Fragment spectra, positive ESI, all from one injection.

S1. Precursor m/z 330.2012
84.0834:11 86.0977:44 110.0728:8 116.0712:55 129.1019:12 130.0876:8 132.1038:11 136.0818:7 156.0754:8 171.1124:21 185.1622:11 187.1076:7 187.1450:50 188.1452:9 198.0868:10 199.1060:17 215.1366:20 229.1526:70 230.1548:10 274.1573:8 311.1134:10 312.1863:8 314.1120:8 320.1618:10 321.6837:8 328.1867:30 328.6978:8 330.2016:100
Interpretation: C15H28N3O5+; most likely C15H27N3O5 as [M+H]+. No structure assigned. Observed at 2.0 min.

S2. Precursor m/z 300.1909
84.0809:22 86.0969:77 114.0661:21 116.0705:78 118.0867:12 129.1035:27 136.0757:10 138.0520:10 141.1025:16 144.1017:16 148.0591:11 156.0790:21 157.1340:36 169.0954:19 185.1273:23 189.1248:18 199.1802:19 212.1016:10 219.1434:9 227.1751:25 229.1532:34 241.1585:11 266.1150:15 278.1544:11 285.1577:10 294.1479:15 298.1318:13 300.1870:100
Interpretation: Tentative formulas, best first: C14H26N3O4+ 0.77. The first would be C14H25N3O4 as [M+H]+. If C14H26N3O4+: main product ions: 227.1751 C12H23N2O2+, 199.1802 C11H23N2O+, 157.1340 C8H17N2O+, 144.1017 C7H14NO2+, 141.1025 C7H13N2O+, 136.0757 C8H10NO+, 118.0867 C5H12NO2+, 116.0705 C5H10NO2+, 114.0661 C4H8N3O+, 86.0969 C5H12N+, 84.0809 C5H10N+. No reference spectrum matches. Observed at 2.0 min.

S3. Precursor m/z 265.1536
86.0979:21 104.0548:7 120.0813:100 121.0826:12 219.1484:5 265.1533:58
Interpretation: C14H21N2O3+; most likely C14H20N2O3 as [M+H]+. No structure assigned. A better scan would help confirm this. Observed at 2.0 min.
Fragment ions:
  265.1533 = C14H21N2O3+ (precursor)
  219.1484 = C13H19N2O+
  120.0813 = C8H10N+

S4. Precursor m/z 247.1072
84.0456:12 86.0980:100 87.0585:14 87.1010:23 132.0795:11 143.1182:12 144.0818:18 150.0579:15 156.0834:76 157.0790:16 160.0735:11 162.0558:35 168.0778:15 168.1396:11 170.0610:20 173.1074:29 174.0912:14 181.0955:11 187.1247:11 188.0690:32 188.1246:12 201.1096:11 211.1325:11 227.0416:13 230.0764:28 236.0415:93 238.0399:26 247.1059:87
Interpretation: Losses from the precursor: C2H2O3 to 173.1074. By mass alone: 173.1074 C11H13N2+, 143.1182 C7H15N2O+. No formula scored well. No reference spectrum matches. Observed at 2.0 min.

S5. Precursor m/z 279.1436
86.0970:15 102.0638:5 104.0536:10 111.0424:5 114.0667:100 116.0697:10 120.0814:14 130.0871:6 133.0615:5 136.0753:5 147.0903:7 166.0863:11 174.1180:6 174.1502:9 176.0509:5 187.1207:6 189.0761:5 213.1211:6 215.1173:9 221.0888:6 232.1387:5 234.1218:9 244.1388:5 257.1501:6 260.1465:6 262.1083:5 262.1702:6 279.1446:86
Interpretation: Ion formula probably C13H19N4O3+. A better scan would help confirm this. Observed at 2.0 min.
Fragment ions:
  279.1446 = C13H19N4O3+ (precursor)
  189.0761 = C9H9N4O+
  166.0863 = C9H12NO2+
  136.0753 = C8H10NO+
  133.0615 = C4H9N2O3+
  130.0871 = C6H12NO2+
  120.0814 = C8H10N+
  114.0667 = C4H8N3O+
  86.0970 = C5H12N+

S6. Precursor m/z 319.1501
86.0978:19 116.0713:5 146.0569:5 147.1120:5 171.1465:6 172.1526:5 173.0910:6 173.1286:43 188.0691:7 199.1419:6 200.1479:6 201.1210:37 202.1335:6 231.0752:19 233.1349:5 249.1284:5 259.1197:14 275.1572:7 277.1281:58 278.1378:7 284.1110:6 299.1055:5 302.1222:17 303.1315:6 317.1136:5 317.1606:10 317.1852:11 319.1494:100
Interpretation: Ion formula probably C14H19N6O3+. A better scan would help confirm this. Observed at 2.0 min.

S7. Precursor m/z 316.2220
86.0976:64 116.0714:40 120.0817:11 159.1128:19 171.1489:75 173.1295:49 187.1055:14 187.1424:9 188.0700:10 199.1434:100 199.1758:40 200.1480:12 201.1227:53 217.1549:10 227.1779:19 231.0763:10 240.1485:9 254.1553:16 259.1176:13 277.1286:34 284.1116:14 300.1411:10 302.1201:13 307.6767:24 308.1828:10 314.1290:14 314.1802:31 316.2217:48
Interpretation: Ion formula probably C15H30N3O4+. A better scan would help confirm this. Observed at 2.0 min.

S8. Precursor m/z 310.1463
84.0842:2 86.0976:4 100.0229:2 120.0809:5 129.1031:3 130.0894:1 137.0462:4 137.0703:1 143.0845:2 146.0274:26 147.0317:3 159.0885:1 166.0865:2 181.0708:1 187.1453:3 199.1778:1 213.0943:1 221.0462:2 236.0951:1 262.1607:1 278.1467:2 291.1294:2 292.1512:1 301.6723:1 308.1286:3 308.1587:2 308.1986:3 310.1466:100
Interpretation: Ion formula probably C16H24NO3S+. Observed at 2.0 min.
Fragment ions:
  310.1466 = C16H24NO3S+ (precursor)
  213.0943 = C11H17O2S+
  166.0865 = C9H12NO2+
  146.0274 = C5H8NO2S+
  137.0462 = C7H7NO2+•
  120.0809 = C8H10N+

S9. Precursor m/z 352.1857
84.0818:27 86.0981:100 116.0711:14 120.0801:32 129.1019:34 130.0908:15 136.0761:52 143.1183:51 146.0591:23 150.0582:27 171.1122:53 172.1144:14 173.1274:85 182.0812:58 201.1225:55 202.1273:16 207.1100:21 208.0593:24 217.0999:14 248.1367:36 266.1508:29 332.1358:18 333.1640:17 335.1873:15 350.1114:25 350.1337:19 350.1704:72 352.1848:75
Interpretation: Ion formula probably C17H26N3O5+. Observed at 2.1 min.

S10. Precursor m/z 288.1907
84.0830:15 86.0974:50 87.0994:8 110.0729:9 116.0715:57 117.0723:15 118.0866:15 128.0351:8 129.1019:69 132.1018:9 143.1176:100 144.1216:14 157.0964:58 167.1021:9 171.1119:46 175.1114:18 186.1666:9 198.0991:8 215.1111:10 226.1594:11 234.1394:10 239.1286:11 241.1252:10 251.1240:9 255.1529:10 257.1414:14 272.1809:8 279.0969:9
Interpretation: By mass alone: 132.1018 C6H14NO2+, 118.0866 C5H12NO2+. Tentative formulas, best first: C13H26N3O4+ 0.14. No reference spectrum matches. Observed at 2.1 min.

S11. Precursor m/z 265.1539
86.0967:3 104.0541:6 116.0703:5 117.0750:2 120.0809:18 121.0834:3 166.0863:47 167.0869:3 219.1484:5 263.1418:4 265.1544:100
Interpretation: C14H21N2O3+; most likely C14H20N2O3 as [M+H]+. No structure assigned. Class: Carboxylic acids and derivatives. A better scan would help confirm this. Observed at 2.1 min.
Fragment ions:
  265.1544 = C14H21N2O3+ (precursor)
  219.1484 = C13H19N2O+
  166.0863 = C9H12NO2+
  120.0809 = C8H10N+
  116.0703 = C5H10NO2+
  86.0967 = C5H12N+
Structure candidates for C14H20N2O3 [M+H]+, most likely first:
  2-(5-aminopentanoylamino)-3-phenylpropanoic acid, NCCCCC(=O)NC(Cc1ccccc1)C(=O)O (31%)
  2-(4-aminopentanoylamino)-3-phenylpropanoic acid, CC(N)CCC(=O)NC(Cc1ccccc1)C(=O)O (5%)
  Valylphenylalanine, CC(C)C(N)C(=O)NC(Cc1ccccc1)C(=O)O (3%)
  not listed (61%)

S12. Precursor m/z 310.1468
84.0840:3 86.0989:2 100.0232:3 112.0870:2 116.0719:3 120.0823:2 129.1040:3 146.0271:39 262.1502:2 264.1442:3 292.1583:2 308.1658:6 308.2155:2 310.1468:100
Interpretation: Ion formula probably C16H24NO3S+. Observed at 2.1 min.
Fragment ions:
  310.1468 = C16H24NO3S+ (precursor)
  146.0271 = C5H8NO2S+

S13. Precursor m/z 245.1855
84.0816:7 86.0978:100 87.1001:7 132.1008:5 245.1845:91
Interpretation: Composition C12H25N2O3+; not identified further. A better scan would help confirm this. Observed at 2.1 min.

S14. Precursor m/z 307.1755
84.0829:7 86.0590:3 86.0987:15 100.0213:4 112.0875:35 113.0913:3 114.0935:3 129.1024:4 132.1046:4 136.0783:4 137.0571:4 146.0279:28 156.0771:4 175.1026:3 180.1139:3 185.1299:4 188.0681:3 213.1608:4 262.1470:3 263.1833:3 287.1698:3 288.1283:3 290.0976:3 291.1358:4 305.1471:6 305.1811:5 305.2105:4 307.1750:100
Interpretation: By mass alone: 129.1024 C6H13N2O+. No formula scored well. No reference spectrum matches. Observed at 2.1 min.

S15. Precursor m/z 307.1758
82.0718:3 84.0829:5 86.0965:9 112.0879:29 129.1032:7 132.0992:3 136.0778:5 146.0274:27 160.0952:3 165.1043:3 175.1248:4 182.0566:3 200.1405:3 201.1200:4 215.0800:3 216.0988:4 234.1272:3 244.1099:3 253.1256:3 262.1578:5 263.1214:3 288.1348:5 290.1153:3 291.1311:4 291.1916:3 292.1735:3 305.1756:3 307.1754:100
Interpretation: By mass alone: 86.0965 C5H12N+. No formula scored well. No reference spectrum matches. Observed at 2.1 min.

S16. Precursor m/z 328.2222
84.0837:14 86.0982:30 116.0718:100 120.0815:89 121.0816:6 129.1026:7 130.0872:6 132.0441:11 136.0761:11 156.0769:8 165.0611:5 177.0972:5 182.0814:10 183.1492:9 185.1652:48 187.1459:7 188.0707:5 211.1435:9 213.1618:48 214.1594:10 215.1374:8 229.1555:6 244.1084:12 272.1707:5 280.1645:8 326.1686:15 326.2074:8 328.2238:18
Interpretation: C16H30N3O4+; most likely C16H29N3O4 as [M+H]+. No structure assigned. Observed at 2.1 min.

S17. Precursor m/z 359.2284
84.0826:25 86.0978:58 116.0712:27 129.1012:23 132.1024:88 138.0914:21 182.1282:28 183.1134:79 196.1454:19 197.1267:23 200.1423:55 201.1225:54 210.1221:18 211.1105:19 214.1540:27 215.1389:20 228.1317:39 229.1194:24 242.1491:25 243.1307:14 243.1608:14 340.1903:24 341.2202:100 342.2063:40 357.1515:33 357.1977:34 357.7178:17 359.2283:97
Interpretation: Composition C16H31N4O5+; not identified further. A better scan would help confirm this. Observed at 2.1 min.

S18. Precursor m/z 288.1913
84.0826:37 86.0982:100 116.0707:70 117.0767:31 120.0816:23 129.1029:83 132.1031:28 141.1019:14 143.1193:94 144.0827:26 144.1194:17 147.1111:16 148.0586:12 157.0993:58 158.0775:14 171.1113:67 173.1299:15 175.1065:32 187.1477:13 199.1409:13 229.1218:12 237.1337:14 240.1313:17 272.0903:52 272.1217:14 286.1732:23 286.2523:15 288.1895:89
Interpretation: By mass alone: 129.1029 C6H13N2O+, 116.0707 C5H10NO2+. No formula scored well. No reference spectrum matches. Observed at 2.1 min.

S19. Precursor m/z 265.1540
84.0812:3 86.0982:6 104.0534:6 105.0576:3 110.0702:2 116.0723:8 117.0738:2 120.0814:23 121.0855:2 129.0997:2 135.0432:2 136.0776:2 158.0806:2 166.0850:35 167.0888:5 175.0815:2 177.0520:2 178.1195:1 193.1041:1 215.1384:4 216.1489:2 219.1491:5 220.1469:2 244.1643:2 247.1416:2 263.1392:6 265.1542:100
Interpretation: Composition C14H21N2O3+; not identified further. A better scan would help confirm this. Observed at 2.1 min.

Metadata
Organism: Mus musculus
Acquired on: maXis
Treatment: normal chow diet
Strain: FVB
Material: feces
Method: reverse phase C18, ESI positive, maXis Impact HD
Extract: ethanol-water (9:1)
Antibiotics: none
Time: 2-3 months
Dataset: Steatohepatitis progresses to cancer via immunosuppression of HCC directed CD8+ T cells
